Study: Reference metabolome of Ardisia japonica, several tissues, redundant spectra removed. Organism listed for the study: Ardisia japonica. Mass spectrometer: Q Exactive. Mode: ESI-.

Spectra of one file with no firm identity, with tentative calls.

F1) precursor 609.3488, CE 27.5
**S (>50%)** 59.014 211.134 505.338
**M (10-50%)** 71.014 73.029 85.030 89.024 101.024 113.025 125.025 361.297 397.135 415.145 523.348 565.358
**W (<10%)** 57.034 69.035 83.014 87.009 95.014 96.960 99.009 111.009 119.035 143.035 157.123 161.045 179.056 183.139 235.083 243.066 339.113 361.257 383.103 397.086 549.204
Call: C29H53O13-; most likely C29H54O13 as [M-H]-. No structure assigned.
Peak formulas, by exact mass: 57.034: C3H5O-; 59.014: C2H3O2-; 71.014: C3H3O2-; 73.029: C3H5O2-; 83.014: C4H3O2-; 85.030: C4H5O2-; 87.009: C3H3O3-; 89.024: C3H5O3-; 99.009: C4H3O3-; 101.024: C4H5O3-; 113.025: C5H5O3-; 119.035: C4H7O4-; 125.025: C6H5O3-; 143.035: C6H7O4-; 157.123: C9H17O2-; 161.045: C6H9O5-; 179.056: C6H11O6-; 183.139: C11H19O2-; 211.134: C12H19O3-; 235.083: C9H15O7-; 243.066: C14H11O4-; 361.297: C20H41O5-; 397.135: C15H25O12-; 415.145: C15H27O13-; 505.338: C26H49O9-; 523.348: C26H51O10- (loss of C3H2O3); 565.358: C28H53O11- (loss of CO2)

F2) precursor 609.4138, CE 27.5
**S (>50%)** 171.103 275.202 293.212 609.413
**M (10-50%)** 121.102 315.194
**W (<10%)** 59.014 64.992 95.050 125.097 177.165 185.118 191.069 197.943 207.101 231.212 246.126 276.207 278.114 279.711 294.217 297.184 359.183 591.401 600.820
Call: By mass alone: 171.103 C9H15O3-, 121.102 C9H13-, 95.050 C6H7O-.

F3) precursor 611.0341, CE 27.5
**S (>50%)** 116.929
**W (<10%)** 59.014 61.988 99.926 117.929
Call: Likely inorganic or metal-containing ion.

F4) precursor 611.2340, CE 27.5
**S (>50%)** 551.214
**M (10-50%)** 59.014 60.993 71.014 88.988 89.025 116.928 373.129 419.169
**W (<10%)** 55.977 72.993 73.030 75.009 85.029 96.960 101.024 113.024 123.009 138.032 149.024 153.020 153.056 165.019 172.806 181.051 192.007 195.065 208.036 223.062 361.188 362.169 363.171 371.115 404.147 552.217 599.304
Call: [M+CH3COO]- of C27H36O12; probably Lyoniside, COc1cc(C2c3c(cc(OC)c(O)c3OC)CC(CO)C2COC2OCC(O)C(O)C2O)cc(OC)c1O or a near isomer.
Peak formulas, by exact mass: 59.014: C2H3O2-; 60.993: CHO3-; 71.014: C3H3O2-; 72.993: C2HO3-; 73.030: C3H5O2-; 75.009: C2H3O3-; 85.029: C4H5O2-; 88.988: C2HO4-; 89.025: C3H5O3-; 101.024: C4H5O3-; 113.024: C5H5O3-; 149.024: C8H5O3-; 153.020: C7H5O4-; 153.056: C8H9O3-; 165.019: C8H5O4-; 181.051: C9H9O4-; 223.062: C11H11O5-; 361.188: C17H29O8-; 371.115: C20H19O7-; 373.129: C20H21O7-; 551.214: C27H35O12- (loss of C2H4O2)
Chance of each structure for C27H36O12 [M+CH3COO]-: Lyoniside, COc1cc(C2c3c(cc(OC)c(O)c3OC)CC(CO)C2COC2OCC(O)C(O)C2O)cc(OC)c1O, p=0.32; not listed, p=0.68

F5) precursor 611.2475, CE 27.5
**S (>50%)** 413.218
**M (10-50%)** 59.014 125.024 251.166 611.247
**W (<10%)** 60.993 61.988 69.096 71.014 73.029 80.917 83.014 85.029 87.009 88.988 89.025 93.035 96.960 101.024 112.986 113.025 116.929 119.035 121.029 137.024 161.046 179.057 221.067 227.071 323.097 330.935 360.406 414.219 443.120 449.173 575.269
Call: By mass alone: 125.024 C6H5O3-, 121.029 C7H5O2-, 101.024 C4H5O3-, 93.035 C6H5O-, 89.025 C3H5O3-, 71.014 C3H3O2-, 59.014 C2H3O2-.

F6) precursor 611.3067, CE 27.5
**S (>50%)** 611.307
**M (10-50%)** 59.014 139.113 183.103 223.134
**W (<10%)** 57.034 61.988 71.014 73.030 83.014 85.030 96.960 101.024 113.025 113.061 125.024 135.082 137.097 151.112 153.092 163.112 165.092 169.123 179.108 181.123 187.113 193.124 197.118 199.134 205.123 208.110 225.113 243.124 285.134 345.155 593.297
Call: C31H47O12-; most likely C31H48O12 as [M-H]-. No structure assigned.
Peak formulas, by exact mass: 57.034: C3H5O-; 59.014: C2H3O2-; 71.014: C3H3O2-; 73.030: C3H5O2-; 83.014: C4H3O2-; 101.024: C4H5O3-; 113.061: C6H9O2-; 135.082: C9H11O-; 137.097: C9H13O-; 139.113: C9H15O-; 153.092: C9H13O2-; 163.112: C11H15O-; 165.092: C10H13O2-; 181.123: C11H17O2-; 183.103: C10H15O3-; 187.113: C13H15O-; 199.134: C11H19O3-; 205.123: C13H17O2-; 223.134: C13H19O3-; 225.113: C12H17O4-; 243.124: C12H19O5-; 285.134: C14H21O6-; 345.155: C16H25O8-; 593.297: C31H45O11- (loss of H2O); 611.307: precursor

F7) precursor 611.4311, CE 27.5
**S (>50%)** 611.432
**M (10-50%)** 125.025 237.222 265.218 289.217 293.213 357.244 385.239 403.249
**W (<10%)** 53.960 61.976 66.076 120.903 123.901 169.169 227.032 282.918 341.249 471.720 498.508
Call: Ion formula probably C38H59O6-.
Peak formulas, by exact mass: 125.025: C6H5O3-; 237.222: C16H29O-; 265.218: C17H29O2-; 289.217: C19H29O2-; 293.213: C18H29O3-; 341.249: C23H33O2-; 357.244: C23H33O3-; 385.239: C24H33O4-; 403.249: C24H35O5-; 611.432: precursor

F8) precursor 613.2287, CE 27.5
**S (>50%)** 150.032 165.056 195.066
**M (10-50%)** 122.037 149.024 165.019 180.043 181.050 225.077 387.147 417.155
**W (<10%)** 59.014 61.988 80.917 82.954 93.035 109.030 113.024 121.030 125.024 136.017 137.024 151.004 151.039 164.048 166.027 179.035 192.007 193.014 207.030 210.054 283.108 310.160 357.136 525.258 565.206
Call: [M-H]- of C32H38O12; a weak lead is buddlenol C, COc1cc(C(O)C(CO)Oc2c(OC)cc(C3OCC4C(c5cc(OC)c(O)c(OC)c5)OCC34)cc2OC)ccc1O or something close to it. Likely class: Furanoid lignans.
Peak formulas, by exact mass: 59.014: C2H3O2-; 93.035: C6H5O-; 121.030: C7H5O2-; 122.037: C7H6O2-•; 137.024: C7H5O3-; 149.024: C8H5O3-; 150.032: C8H6O3-•; 165.019: C8H5O4-; 165.056: C9H9O3-; 179.035: C9H7O4-; 180.043: C9H8O4-•; 181.050: C9H9O4-; 195.066: C10H11O4-; 225.077: C11H13O5-; 417.155: C22H25O8-
Chance of each structure for C32H38O12 [M-H]-: buddlenol C, COc1cc(C(O)C(CO)Oc2c(OC)cc(C3OCC4C(c5cc(OC)c(O)c(OC)c5)OCC34)cc2OC)ccc1O, p=0.38; COc1cc(OC(CO)C(O)c2cc(OC)c(O)c(OC)c2)ccc1C1OCC2C(c3cc(OC)c(O)c(OC)c3)OCC12, p=0.03; not listed, p=0.59

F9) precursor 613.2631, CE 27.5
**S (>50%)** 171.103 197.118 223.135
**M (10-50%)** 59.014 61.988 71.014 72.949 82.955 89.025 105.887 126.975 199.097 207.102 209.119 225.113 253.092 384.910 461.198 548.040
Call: Ion formula probably C27H46ClO13-.
Peak formulas, by exact mass: 59.014: C2H3O2-; 71.014: C3H3O2-; 82.955: ClO3-; 89.025: C3H5O3-; 171.103: C9H15O3-; 197.118: C11H17O3-; 199.097: C10H15O4-; 207.102: C12H15O3-; 209.119: C12H17O3-; 223.135: C13H19O3-; 225.113: C12H17O4-; 253.092: C9H17O8-

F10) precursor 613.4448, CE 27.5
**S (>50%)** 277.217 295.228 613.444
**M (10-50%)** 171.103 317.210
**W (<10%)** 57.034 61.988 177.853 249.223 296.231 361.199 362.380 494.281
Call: Ranked ion formulas (unconfirmed): C34H65N2O3S2- (score 0.63, explains 90%). Top candidate: [M-H]- of C34H66N2O3S2. Under C34H65N2O3S2-: assigned ions: 361.199 C17H33N2O2S2-, 317.210 C16H33N2S2-, 295.228 C18H31O3-, 277.217 C18H29O2-, 171.103 C9H15O3-.

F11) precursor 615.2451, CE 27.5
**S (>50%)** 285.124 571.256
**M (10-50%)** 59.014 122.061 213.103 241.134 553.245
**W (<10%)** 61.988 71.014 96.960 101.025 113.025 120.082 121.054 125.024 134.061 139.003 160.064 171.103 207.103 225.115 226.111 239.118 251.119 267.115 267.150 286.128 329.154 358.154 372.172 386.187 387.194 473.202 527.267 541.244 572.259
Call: Mass differences fit CO2 to 571.256. By mass alone: 171.103 C9H15O3-, 122.061 C7H8NO-, 59.014 C2H3O2-.

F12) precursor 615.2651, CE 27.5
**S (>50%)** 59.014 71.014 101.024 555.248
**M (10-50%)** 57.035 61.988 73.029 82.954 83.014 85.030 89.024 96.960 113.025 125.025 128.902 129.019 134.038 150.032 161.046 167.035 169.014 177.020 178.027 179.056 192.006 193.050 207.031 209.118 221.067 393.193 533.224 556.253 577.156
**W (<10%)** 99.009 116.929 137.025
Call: Ion formula probably C29H43O14-.
Peak formulas, by exact mass: 57.035: C3H5O-; 59.014: C2H3O2-; 71.014: C3H3O2-; 73.029: C3H5O2-; 83.014: C4H3O2-; 85.030: C4H5O2-; 89.024: C3H5O3-; 99.009: C4H3O3-; 101.024: C4H5O3-; 113.025: C5H5O3-; 125.025: C6H5O3-; 129.019: C5H5O4-; 134.038: C8H6O2-•; 137.025: C7H5O3-; 150.032: C8H6O3-•; 161.046: C6H9O5-; 167.035: C8H7O4-; 169.014: C7H5O5-; 177.020: C9H5O4-; 178.027: C9H6O4-•; 179.056: C6H11O6-; 193.050: C10H9O4-; 207.031: C10H7O5-; 209.118: C12H17O3-; 221.067: C8H13O7-; 393.193: C21H29O7-; 533.224: C24H37O13- (loss of C5H6O)

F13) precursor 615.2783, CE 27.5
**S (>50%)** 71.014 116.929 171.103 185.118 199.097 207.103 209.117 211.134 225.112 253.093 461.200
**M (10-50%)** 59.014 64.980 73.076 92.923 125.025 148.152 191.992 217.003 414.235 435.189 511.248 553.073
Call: By mass alone: 171.103 C9H15O3-, 125.025 C6H5O3-, 71.014 C3H3O2-, 59.014 C2H3O2-.

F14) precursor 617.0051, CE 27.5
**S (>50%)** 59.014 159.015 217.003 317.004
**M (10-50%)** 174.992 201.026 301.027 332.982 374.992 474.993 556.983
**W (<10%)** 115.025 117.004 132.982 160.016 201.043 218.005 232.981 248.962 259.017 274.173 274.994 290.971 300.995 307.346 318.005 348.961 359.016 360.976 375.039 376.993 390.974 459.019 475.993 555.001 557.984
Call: Mass differences fit C2H4O2 to 556.983. By mass alone: 59.014 C2H3O2-.

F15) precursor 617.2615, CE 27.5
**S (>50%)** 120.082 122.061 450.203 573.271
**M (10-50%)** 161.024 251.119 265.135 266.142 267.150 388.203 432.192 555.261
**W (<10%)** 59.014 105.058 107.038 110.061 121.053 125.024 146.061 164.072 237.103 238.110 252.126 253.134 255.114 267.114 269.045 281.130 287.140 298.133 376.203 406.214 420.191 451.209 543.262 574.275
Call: Ranked ion formulas (unconfirmed): C33H37N4O8- (score 0.46, explains 100%). Mass differences fit CO2 to 573.271. By mass alone: 125.024 C6H5O3-, 122.061 C7H8NO-, 120.082 C8H10N-, 110.061 C6H8NO-.

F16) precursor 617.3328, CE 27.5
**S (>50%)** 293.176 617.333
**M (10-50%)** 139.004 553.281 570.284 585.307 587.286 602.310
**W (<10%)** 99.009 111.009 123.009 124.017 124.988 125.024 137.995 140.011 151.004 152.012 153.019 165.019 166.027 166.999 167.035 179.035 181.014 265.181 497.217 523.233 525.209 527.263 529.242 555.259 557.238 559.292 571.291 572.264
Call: Ion formula probably C34H49O10-.
Peak formulas, by exact mass: 99.009: C4H3O3-; 111.009: C5H3O3-; 124.017: C6H4O3-•; 125.024: C6H5O3-; 152.012: C7H4O4-•; 153.019: C7H5O4-; 165.019: C8H5O4-; 167.035: C8H7O4-; 179.035: C9H7O4-; 181.014: C8H5O5-; 265.181: C16H25O3-; 293.176: C17H25O4-; 553.281: C32H41O8- (loss of C2H8O2); 555.259: C31H39O9- (loss of C3H10O); 559.292: C31H43O9- (loss of C3H6O); 570.284: C32H42O9-•; 585.307: C33H45O9- (loss of CH4O); 587.286: C32H43O10- (loss of C2H6); 602.310: C33H46O10-•; 617.333: precursor
